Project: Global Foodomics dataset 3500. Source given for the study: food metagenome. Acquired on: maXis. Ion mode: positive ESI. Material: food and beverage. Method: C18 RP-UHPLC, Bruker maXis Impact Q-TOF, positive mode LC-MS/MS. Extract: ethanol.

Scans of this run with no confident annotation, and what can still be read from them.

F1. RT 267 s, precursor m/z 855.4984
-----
197.1288/5 "C10H17N2O2+"
199.1078/3
263.1392/12 "C14H19N2O3+"
296.1970/5 "C15H26N3O3+"
298.1760/17
360.1919/100
361.1950/23
369.2503/6
395.2664/4
397.2448/35
398.2480/8
459.2604/6
468.3187/7 "C23H42N5O5+"
478.3020/5
496.3130/42
497.3159/12
593.3676/3
855.4980/26 "precursor"
-----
Tentatively CC(C)C(NC(=O)C(NC(=O)C1CCCN1C(=O)C(N)C(C)O)C(C)C)C(=O)NC(C(=O)N1CCCC1C(=O)N1CCCC1C(=O)NC(Cc1ccccc1)C(=O)O)C(C)C or a related isomer (C43H66N8O10, [M+H]+).
Structure candidates for C43H66N8O10 [M+H]+, most likely first: CC(C)C(NC(=O)C(NC(=O)C1CCCN1C(=O)C(N)C(C)O)C(C)C)C(=O)NC(C(=O)N1CCCC1C(=O)N1CCCC1C(=O)NC(Cc1ccccc1)C(=O)O)C(C)C 0.60 | not listed 0.40

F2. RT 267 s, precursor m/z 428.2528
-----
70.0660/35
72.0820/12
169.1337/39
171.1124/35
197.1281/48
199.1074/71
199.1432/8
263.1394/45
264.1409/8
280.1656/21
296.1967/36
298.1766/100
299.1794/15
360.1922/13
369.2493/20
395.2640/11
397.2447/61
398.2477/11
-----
By mass alone: 171.1124 C8H15N2O2+, 169.1337 C9H17N2O+.

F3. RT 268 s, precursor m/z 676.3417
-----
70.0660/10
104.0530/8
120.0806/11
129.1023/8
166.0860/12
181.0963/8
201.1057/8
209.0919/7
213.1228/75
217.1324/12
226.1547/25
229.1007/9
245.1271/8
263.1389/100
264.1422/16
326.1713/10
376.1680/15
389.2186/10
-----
By mass alone: 129.1023 C6H13N2O+, 120.0806 C8H10N+.

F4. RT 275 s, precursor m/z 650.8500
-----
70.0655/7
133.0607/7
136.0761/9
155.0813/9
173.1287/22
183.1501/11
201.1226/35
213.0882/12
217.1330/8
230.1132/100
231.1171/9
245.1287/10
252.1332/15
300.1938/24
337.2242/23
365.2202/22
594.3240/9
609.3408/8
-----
By mass alone: 173.1287 C8H17N2O2+, 155.0813 C7H11N2O2+, 136.0761 C8H10NO+, 70.0655 C4H8N+.

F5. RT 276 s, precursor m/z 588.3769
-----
70.0661/11
86.0964/27 "C5H12N+"
120.0805/26 "C8H10N+"
183.1505/57
199.1796/16 "C11H23N2O+"
211.1439/46 "C11H19N2O2+"
217.1327/40 "C13H17N2O+"
231.1665/13
245.1285/100 "C14H17N2O2+"
246.1278/12 "C18H16N+"
324.2279/17 "C17H30N3O3+"
358.2136/53
441.3085/18
471.2972/25 "C26H39N4O4+"
488.1819/26
585.2335/73
586.2394/40
588.3760/36 "precursor"
-----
Tentatively CCC(C)C(NC(=O)C1CCCN1C(=O)C(N)Cc1ccccc1)C(=O)NC(CC(C)C)C(=O)NC(C(=O)O)C(C)C or a related isomer (C31H49N5O6, [M+H]+). Likely class: Polypeptides.
Structure candidates for C31H49N5O6 [M+H]+, most likely first: CCC(C)C(NC(=O)C(NC(=O)C1CCCN1C(=O)C(N)Cc1ccccc1)C(C)CC)C(=O)NC(C(=O)O)C(C)C 0.15 | CCC(C)C(NC(=O)C1CCCN1C(=O)C(N)Cc1ccccc1)C(=O)NC(CC(C)C)C(=O)NC(C(=O)O)C(C)C 0.04 | not listed 0.81

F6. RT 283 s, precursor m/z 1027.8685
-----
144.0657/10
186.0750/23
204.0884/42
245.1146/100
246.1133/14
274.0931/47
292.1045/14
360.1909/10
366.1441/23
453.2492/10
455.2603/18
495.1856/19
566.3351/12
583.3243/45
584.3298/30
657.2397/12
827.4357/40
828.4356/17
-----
By mass alone: 144.0657 C6H10NO3+.

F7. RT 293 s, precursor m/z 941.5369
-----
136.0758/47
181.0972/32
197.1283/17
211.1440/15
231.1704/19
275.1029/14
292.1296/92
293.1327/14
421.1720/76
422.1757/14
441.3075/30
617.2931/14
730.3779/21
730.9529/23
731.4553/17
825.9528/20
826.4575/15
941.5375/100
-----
By mass alone: 136.0758 C8H10NO+.

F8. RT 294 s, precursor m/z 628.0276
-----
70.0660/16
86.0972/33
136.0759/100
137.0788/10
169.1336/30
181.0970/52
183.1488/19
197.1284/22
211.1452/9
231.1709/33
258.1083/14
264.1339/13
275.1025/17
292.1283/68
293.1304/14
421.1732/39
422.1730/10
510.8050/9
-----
By mass alone: 169.1336 C9H17N2O+, 136.0759 C8H10NO+.

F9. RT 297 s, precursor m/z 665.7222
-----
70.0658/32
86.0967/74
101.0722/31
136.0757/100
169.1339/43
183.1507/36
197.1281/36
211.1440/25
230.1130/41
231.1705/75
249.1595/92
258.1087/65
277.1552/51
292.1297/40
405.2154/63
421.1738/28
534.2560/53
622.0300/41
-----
By mass alone: 169.1339 C9H17N2O+, 136.0757 C8H10NO+, 86.0967 C5H12N+.

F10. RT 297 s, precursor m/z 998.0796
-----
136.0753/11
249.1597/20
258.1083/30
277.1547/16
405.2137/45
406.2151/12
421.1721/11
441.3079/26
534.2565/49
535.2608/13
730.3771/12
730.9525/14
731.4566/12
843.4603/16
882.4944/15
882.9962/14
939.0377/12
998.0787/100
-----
By mass alone: 136.0753 C8H10NO+.

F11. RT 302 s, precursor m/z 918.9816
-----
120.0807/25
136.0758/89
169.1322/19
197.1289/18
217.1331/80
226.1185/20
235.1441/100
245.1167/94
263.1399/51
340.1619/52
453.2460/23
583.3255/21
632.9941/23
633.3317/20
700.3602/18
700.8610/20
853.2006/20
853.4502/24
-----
By mass alone: 136.0758 C8H10NO+, 120.0807 C8H10N+.

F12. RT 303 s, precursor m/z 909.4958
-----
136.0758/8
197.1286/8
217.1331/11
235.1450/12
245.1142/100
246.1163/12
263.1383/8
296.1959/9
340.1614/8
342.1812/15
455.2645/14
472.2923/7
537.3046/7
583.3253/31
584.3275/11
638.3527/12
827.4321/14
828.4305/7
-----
By mass alone: 136.0758 C8H10NO+.

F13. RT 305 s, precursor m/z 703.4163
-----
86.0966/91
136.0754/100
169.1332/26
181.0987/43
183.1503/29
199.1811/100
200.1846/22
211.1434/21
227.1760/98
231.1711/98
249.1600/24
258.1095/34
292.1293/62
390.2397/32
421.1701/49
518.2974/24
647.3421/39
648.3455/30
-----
By mass alone: 169.1332 C9H17N2O+, 136.0754 C8H10NO+, 86.0966 C5H12N+.

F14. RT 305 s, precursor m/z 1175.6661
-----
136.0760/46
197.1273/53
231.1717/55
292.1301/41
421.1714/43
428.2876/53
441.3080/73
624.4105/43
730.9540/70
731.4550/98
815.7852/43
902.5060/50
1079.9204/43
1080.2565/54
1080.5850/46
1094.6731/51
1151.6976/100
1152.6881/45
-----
By mass alone: 136.0760 C8H10NO+.

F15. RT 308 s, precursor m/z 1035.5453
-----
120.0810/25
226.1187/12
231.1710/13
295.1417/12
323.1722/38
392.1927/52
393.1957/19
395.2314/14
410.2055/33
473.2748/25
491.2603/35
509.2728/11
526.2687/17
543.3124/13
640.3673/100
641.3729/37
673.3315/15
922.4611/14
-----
By mass alone: 120.0810 C8H10N+.

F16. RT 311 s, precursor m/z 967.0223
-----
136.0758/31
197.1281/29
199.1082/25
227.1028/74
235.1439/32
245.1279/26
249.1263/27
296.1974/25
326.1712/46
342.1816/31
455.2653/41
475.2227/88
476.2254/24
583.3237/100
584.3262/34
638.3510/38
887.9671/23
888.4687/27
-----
By mass alone: 136.0758 C8H10NO+.

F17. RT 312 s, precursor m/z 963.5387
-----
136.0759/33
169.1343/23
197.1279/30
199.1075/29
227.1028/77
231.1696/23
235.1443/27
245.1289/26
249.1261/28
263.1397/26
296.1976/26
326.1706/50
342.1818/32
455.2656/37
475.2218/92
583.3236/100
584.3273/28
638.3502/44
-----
By mass alone: 136.0759 C8H10NO+.

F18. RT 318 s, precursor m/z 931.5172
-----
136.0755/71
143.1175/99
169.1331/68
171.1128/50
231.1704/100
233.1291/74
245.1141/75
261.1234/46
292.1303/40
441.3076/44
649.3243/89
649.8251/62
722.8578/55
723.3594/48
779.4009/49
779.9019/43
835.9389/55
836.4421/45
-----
By mass alone: 171.1128 C8H15N2O2+, 143.1175 C7H15N2O+, 136.0755 C8H10NO+.

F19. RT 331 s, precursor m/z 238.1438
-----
109.0653/9 "C7H9O+"
119.0859/5 "C9H11+"
136.1119/18 "C9H14N+"
137.0966/5 "C9H13O+"
148.0764/20 "C9H10NO+ (loss of C4H10O2)"
150.1284/6 "C10H16N+ (loss of C3H4O3)"
178.1222/100 "C11H16NO+ (loss of C2H4O2)"
179.1264/6
238.1452/11 "precursor"
-----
Likely formula C13H19NO3 ([M+H]+, ion C13H20NO3+).

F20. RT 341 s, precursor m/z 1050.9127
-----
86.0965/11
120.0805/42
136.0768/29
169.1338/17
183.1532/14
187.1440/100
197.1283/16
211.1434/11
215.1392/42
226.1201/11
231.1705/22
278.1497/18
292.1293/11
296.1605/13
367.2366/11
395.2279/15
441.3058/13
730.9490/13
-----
By mass alone: 169.1338 C9H17N2O+, 120.0805 C8H10N+, 86.0965 C5H12N+.

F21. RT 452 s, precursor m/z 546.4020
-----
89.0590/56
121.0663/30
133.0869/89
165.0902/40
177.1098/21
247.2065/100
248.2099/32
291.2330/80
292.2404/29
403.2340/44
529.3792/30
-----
Composition C29H56NO8+; not identified further.

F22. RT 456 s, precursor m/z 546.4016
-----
89.0596/34
121.0654/36 "C8H9O+"
133.0859/68
147.0791/19
165.0900/36 "C10H13O2+"
166.0943/8
177.1131/45
209.1181/26
247.2059/81 "C17H27O+"
248.2083/17
291.2320/100 "C19H31O2+"
292.2374/22
315.1799/10 "C16H27O6+"
335.2567/11
403.2349/29
404.2365/12
529.3757/34
530.3730/9
-----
Tentatively CCCCCCCCCc1ccc(OCCOCCOCCOCCOCCOCCOCCO)cc1 or a related isomer (C29H52O8, [M+NH4]+).
Structure candidates for C29H52O8 [M+NH4]+, most likely first: CCCCCCCCCc1ccc(OCCOCCOCCOCCOCCOCCOCCO)cc1 0.21 | CCCCCCC(C)(C)c1ccc(OCCOCCOCCOCCOCCOCCOCCO)cc1 0.17 | not listed 0.62

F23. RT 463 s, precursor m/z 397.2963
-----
89.0599/16
93.0702/16 "C7H9+"
103.0562/5
105.0462/5
119.0479/4
121.0646/100 "C8H9O+"
122.0689/14
133.0847/11
135.0831/10
147.0795/16 "C10H11O+"
148.0902/4
149.0964/7 "C10H13O+"
165.0916/34 "C10H13O2+"
209.1176/7 "C12H17O3+"
247.2061/24 "C17H27O+"
248.2126/6
271.1538/11 "C14H23O5+"
291.2329/5
-----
Tentatively nonoxynol 4, CCCCCCCCCc1ccc(OCCOCCOCCOCCO)cc1 or a related isomer (C23H40O5, [M+H]+).
Structure candidates for C23H40O5 [M+H]+, most likely first: CCCCCCC(C)(C)c1ccc(OCCOCCOCCOCCO)cc1 0.25 | nonoxynol 4, CCCCCCCCCc1ccc(OCCOCCOCCOCCO)cc1 0.19 | not listed 0.56

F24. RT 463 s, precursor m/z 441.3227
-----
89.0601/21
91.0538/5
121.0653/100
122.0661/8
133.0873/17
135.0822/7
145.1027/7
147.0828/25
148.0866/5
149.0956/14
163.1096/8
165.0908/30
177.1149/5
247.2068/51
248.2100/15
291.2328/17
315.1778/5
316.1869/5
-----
By mass alone: 121.0653 C8H9O+, 91.0538 C7H7+, 89.0601 C4H9O2+.

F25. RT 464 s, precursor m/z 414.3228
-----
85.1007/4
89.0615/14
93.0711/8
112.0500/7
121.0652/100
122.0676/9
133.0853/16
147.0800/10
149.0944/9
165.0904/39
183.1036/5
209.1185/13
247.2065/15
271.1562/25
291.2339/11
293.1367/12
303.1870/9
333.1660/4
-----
Formula candidates: C23H44NO5+ (score 0.08, explains 40%). By mass alone: 121.0652 C8H9O+, 112.0500 C4H6N3O+.
